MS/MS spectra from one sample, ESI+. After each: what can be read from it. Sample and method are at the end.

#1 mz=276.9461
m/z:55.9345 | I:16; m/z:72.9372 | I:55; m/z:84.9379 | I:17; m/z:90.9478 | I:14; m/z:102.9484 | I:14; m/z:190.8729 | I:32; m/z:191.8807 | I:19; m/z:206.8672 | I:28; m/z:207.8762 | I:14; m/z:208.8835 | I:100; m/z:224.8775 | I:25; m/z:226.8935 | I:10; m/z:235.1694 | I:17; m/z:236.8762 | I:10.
Reads as inorganic or metal-containing ion. Observed at 18.9 min. Energy setting: 32.

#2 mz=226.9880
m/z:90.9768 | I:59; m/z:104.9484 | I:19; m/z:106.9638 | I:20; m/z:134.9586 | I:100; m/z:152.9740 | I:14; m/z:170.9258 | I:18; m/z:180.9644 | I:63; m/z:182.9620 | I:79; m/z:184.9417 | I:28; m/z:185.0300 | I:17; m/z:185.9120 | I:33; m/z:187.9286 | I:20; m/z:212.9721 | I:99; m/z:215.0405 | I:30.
Reads as inorganic or metal-containing ion. The spectrum may be mixed. Observed at 18.9 min. Energy setting: 32.

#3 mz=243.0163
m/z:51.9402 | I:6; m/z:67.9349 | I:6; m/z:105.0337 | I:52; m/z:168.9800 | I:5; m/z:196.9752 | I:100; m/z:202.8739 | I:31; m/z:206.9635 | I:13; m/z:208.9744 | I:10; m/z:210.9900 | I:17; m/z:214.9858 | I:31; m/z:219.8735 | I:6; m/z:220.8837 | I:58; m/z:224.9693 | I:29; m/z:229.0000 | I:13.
Reads as inorganic or metal-containing ion. Observed at 18.9 min. Energy setting: 32.

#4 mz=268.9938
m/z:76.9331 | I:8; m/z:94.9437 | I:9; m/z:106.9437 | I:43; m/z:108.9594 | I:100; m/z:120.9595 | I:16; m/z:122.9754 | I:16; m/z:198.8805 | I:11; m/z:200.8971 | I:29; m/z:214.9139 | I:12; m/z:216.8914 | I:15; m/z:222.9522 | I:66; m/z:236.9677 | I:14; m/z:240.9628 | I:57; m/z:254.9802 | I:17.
Reads as inorganic or metal-containing ion. Observed at 18.9 min. Energy setting: 32.

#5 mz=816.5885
m/z:67.0543 | I:8 | assignment:C5H7+; m/z:69.0700 | I:8 | assignment:C5H9+; m/z:81.0699 | I:9 | assignment:C6H9+; m/z:83.0857 | I:7 | assignment:C6H11+; m/z:86.0965 | I:50 | assignment:C5H12N+; m/z:95.0858 | I:9 | assignment:C7H11+; m/z:146.9819 | I:100 | assignment:C2H5NaO4P+; m/z:184.0736 | I:60; m/z:185.0770 | I:13; m/z:186.0779 | I:7; m/z:279.2685 | I:13 | assignment:C19H35O+; m/z:633.5232 | I:19; m/z:757.5155 | I:50 | assignment:C43H75NaO7P+ (loss of C3H9N); m/z:816.5871 | I:30 | assignment:C46H84NNaO7P+ (precursor).
Best ion formula, uncertain: C46H84NNaO7P+. Class: Glycerophospholipids. Observed at 18.9 min. Energy setting: 32.

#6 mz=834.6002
m/z:67.0544 | I:6 | assignment:C5H7+; m/z:69.0701 | I:4 | assignment:C5H9+; m/z:71.0732 | I:5; m/z:81.0700 | I:9 | assignment:C6H9+; m/z:86.0965 | I:40 | assignment:C5H12N+; m/z:95.0855 | I:9 | assignment:C7H11+; m/z:109.1014 | I:5 | assignment:C8H13+; m/z:146.9819 | I:100 | assignment:C2H5NaO4P+; m/z:184.0737 | I:22; m/z:629.5491 | I:12; m/z:650.5396 | I:4; m/z:651.5324 | I:48; m/z:775.5260 | I:30 | assignment:C43H77NaO8P+ (loss of C3H9N); m/z:834.6000 | I:31 | assignment:C46H86NNaO8P+ (precursor).
Likely formula C46H86NO8P ([M+Na]+, ion C46H86NNaO8P+). Class: Glycerophospholipids. Observed at 18.9 min. Energy setting: 32.

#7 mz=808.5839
m/z:57.0702 | I:4 | assignment:C4H9+; m/z:67.0547 | I:6 | assignment:C5H7+; m/z:71.0729 | I:4; m/z:71.0856 | I:4; m/z:81.0699 | I:8 | assignment:C6H9+; m/z:86.0965 | I:35 | assignment:C5H12N+; m/z:95.0857 | I:9 | assignment:C7H11+; m/z:109.1014 | I:4 | assignment:C8H13+; m/z:146.9819 | I:100 | assignment:C2H5NaO4P+; m/z:184.0735 | I:13; m/z:603.5342 | I:12; m/z:625.5169 | I:39; m/z:749.5089 | I:23 | assignment:C41H75NaO8P+ (loss of C3H9N); m/z:808.5848 | I:24 | assignment:C44H84NNaO8P+ (precursor).
Likely formula C44H84NO8P ([M+Na]+, ion C44H84NNaO8P+). Class: Glycerophospholipids. Observed at 18.9 min. Energy setting: 32.

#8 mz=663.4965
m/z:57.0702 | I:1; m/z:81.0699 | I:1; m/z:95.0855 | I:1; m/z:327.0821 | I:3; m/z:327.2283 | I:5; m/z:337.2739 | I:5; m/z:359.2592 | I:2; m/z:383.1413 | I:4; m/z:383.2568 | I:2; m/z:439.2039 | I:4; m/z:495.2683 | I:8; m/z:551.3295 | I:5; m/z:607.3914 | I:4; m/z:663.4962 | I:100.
Best ion formula, uncertain: C41H68NaO5+. This ion alone may not settle the call. Observed at 18.9 min. Energy setting: 32.

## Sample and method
Organism or sample type: Homo sapiens
Acquired on: Thermo Q Exactive HF-X Orbitrap
This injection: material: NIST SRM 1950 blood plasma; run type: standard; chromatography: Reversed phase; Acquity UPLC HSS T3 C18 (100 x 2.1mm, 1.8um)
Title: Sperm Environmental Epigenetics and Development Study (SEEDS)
